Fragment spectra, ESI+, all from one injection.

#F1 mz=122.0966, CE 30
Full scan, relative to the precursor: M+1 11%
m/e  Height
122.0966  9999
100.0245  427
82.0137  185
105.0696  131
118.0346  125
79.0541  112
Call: Ion formula C8H12N+; adduct and structure open. RT 1.1 min.

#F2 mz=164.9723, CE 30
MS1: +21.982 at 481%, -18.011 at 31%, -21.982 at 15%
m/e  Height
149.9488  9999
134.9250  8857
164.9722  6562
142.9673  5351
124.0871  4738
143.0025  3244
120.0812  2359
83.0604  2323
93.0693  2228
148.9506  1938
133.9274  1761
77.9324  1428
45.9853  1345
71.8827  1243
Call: Probably not a sample metabolite as such: iron adduct ion, FeC3H6N2ONa+. RT 1.1 min.

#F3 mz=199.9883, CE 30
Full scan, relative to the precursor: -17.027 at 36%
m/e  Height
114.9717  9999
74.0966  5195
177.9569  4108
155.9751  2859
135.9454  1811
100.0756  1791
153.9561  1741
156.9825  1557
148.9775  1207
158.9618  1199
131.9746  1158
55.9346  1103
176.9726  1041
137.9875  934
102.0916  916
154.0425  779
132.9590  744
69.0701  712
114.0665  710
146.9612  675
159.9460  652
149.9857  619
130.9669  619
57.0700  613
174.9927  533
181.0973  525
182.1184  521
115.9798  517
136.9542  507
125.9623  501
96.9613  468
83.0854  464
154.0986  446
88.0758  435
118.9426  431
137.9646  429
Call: Reads as inorganic or metal-containing ion. RT 1.1 min.

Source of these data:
Mass spectrometer: Thermo Orbitrap Exploris 120
This injection: group: psychrophile; treatment: psychrophilic isolate inoculated, 6.5 C for 10 days; material: sterilized milk culture; method: positive ion mode; strain: isolate D73; chromatography: Reversed phase; ACQUITY UPLC HSS T3 (150 x 2.1mm,1.8um)
Project: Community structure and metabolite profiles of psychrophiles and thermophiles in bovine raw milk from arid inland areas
